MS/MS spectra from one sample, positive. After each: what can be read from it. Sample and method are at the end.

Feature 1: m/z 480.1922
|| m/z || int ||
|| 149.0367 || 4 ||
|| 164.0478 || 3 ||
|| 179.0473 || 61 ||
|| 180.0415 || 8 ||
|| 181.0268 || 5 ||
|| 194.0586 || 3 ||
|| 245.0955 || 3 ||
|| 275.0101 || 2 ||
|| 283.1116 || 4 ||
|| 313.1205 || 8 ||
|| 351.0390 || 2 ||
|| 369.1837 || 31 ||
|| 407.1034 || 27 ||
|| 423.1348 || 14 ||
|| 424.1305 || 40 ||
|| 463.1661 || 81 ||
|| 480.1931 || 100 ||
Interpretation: Mass differences fit NH3 to 463.1661, C4H8 to 424.1305. Retention 4.3 min.

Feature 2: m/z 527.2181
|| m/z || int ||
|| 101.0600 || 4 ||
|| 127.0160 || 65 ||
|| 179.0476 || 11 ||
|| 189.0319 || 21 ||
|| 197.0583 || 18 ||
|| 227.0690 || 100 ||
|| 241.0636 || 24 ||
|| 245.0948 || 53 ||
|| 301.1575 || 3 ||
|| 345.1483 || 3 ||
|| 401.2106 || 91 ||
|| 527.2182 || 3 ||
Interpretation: C22H41O10P2+; most likely C22H40O10P2 as [M+H]+. No structure assigned. Confidence 0.81. Retention 4.4 min.
Ranked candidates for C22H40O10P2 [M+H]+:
  0.14 COP(=O)(OC)OCC(CO)(CO)COP(=O)(OC)Oc1ccc(C(C)(C)C)cc1C(C)(C)C (in silico)
  0.86 other

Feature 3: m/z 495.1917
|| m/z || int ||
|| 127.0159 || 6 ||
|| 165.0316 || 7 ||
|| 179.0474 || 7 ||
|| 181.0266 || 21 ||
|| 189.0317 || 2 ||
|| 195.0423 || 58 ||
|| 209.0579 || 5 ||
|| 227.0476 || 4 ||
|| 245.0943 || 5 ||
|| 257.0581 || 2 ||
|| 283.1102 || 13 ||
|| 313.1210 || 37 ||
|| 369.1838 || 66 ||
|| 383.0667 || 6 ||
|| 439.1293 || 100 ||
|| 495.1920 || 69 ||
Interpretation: Mass differences fit C4H8 to 439.1293. Tentative formulas, best first: C21H37O9P2+ (score 0.84, explains 100%). The first would be C21H36O9P2 as [M+H]+. Under C21H37O9P2+: peaks explained: 439.1293 C17H29O9P2+, 369.1838 C19H30O5P+, 313.1210 C15H22O5P+, 283.1102 C14H20O4P+, 195.0423 C6H12O5P+, 181.0266 C5H10O5P+. Retention 4.5 min.

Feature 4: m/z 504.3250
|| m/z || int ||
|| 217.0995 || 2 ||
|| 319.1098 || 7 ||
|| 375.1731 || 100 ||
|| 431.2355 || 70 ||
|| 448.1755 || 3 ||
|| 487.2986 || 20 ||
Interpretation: Mass differences fit NH3 to 487.2986. Main product ions: 431.2355 C25H36O4P+, 375.1731 C21H28O4P+. Tentative composition C29H47NO4P+. Confidence 0.59. Retention 4.9 min.
Ranked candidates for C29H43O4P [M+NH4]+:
  0.47 CC(C)(C)c1cc2c(c(C(C)(C)C)c1)OP(=O)(O)Oc1c(cc(C(C)(C)C)cc1C(C)(C)C)C2
  0.53 other

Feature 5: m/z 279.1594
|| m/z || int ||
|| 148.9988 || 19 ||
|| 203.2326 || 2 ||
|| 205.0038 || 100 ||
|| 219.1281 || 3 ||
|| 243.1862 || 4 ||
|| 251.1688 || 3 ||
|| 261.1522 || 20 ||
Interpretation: Composition C16H23O4+; not identified further. This scan alone may not settle the call. Some main peaks are unassigned, so the spectrum may be mixed. Retention 4.8 min.

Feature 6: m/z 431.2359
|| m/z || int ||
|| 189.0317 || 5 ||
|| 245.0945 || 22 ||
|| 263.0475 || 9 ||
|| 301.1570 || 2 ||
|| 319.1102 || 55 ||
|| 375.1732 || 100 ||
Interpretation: Mass differences fit C4H8 to 375.1732. Tentative formulas, best first: C25H36O4P+ (score 0.10, explains 96%). Retention 5.3 min.

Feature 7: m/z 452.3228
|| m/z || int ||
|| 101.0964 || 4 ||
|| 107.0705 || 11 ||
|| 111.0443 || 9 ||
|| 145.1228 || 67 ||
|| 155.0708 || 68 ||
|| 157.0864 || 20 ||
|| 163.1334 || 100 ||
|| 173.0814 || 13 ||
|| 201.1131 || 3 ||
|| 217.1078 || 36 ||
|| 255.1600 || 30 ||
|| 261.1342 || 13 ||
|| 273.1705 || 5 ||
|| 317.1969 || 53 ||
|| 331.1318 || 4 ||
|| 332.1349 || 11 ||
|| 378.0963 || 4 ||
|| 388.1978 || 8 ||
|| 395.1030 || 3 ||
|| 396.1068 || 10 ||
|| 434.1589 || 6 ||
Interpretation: Likely Bis[2-(2-butoxyethoxy)ethyl] hexandioate, CCCCOCCOCCOC(=O)CCCCC(=O)OCCOCCOCCCC (C22H42O8, [M+NH4]+). Confidence 0.72. Retention 4.9 min.
Ranked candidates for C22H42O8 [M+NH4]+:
  0.72 Bis[2-(2-butoxyethoxy)ethyl] hexandioate, CCCCOCCOCCOC(=O)CCCCC(=O)OCCOCCOCCCC
  0.07 bis[2-[2-(2-methylpropoxy)ethoxy]ethyl] hexanedioate, CC(C)COCCOCCOC(=O)CCCCC(=O)OCCOCCOCC(C)C
  0.03 bis[2-(2-butoxyethoxy)ethyl] 3-methylpentanedioate, CCCCOCCOCCOC(=O)CC(C)CC(=O)OCCOCCOCCCC
  0.18 other

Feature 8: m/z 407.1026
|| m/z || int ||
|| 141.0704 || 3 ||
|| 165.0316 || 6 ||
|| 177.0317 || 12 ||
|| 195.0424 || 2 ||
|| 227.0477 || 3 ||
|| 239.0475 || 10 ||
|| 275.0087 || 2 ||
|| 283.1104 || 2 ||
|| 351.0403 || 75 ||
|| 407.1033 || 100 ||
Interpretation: Mass differences fit C4H8 to 351.0403. Peaks explained: 351.0403 C12H17O8P2+, 239.0475 C11H12O4P+, 177.0317 C6H10O4P+. Tentative composition C16H25O8P2+. Confidence 0.61. Retention 4.4 min.
Ranked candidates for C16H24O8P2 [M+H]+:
  0.14 COP1(=O)OCC2(CO1)COP(=O)(Oc1ccc(C(C)(C)C)cc1)OC2 (in silico)
  0.86 other

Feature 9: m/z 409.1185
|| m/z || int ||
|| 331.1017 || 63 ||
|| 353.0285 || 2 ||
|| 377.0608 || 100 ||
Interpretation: Reads as metal adduct ion. This scan alone may not settle the call. Confidence 0.79. Retention 4.2 min.

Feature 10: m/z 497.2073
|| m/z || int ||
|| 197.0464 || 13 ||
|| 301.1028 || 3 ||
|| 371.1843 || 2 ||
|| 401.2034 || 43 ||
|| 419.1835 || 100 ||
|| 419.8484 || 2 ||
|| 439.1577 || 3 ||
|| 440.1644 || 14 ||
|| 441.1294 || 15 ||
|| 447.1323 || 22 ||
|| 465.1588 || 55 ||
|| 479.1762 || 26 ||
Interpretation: Likely CCC(=O)Nc1cccc(Oc2nc(Nc3ccc(N4CCN(C)CC4)cc3OC)ncc2Cl)c1 (C25H29ClN6O3, [M+H]+). This scan alone may not settle the call. Confidence 0.74. Retention 4.3 min.
Ranked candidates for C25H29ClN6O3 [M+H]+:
  0.74 CCC(=O)Nc1cccc(Oc2nc(Nc3ccc(N4CCN(C)CC4)cc3OC)ncc2Cl)c1
  0.26 other

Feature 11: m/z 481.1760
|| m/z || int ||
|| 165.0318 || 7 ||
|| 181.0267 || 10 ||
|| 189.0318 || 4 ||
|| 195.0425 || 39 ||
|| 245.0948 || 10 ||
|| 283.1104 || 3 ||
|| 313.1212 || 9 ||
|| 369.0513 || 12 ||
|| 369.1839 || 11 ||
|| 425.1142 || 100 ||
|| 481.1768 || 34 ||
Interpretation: Mass differences fit C4H8 to 425.1142. Tentative formulas, best first: C20H35O9P2+ (score 0.48, explains 100%); C25H31NaO6P+ (score 0.21, explains 100%). Retention 5.1 min.

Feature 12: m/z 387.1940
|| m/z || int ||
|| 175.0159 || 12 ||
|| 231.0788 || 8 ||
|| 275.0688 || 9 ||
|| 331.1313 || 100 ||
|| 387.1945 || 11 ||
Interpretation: Mass differences fit C4H8 to 331.1313. Tentative formulas, best first: C19H32O6P+ (score 0.53, explains 100%). Retention 4.5 min.

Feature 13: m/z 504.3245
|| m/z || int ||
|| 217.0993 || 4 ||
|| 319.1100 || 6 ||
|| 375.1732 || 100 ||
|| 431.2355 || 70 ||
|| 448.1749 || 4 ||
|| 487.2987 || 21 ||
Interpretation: Mass differences fit NH3 to 487.2987. Tentative composition C29H47NO4P+. Confidence 0.59. Retention 5.4 min.
Ranked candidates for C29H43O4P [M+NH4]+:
  0.47 CC(C)(C)c1cc2c(c(C(C)(C)C)c1)OP(=O)(O)Oc1c(cc(C(C)(C)C)cc1C(C)(C)C)C2
  0.53 other

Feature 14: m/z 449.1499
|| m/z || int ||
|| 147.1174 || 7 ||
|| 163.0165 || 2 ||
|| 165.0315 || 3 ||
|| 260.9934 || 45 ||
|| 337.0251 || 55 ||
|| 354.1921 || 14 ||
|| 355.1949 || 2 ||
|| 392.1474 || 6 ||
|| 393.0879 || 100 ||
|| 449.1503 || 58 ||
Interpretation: Mass differences fit C4H8 to 393.0879. Low-mass fragments fit 147.1174 C11H15+. Retention 4.7 min.

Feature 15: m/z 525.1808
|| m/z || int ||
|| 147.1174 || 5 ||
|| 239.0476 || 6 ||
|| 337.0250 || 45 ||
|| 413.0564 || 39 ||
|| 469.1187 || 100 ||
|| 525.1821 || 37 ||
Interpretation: Mass differences fit C4H8 to 469.1187. Fragment formulas: 469.1187 C21H27O8P2+, 413.0564 C17H19O8P2+, 337.0250 C11H15O8P2+, 239.0476 C11H12O4P+, 147.1174 C11H15+. Tentative composition C25H35O8P2+. Confidence 0.67. Retention 5.1 min.
Ranked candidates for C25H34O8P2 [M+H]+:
  0.13 CC(C)(C)c1ccc(OP2(=O)OCC3(COP(=O)(Oc4ccccc4)OC3)CO2)c(C(C)(C)C)c1 (in silico)
  0.87 other

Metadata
Mass spectrometer: LTQ Velos ETD
Preparation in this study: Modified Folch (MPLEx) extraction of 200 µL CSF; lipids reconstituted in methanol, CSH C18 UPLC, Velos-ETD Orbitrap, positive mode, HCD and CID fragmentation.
Method: lipidomics LC-MS/MS positive mode
Run type: pooled QC
Project: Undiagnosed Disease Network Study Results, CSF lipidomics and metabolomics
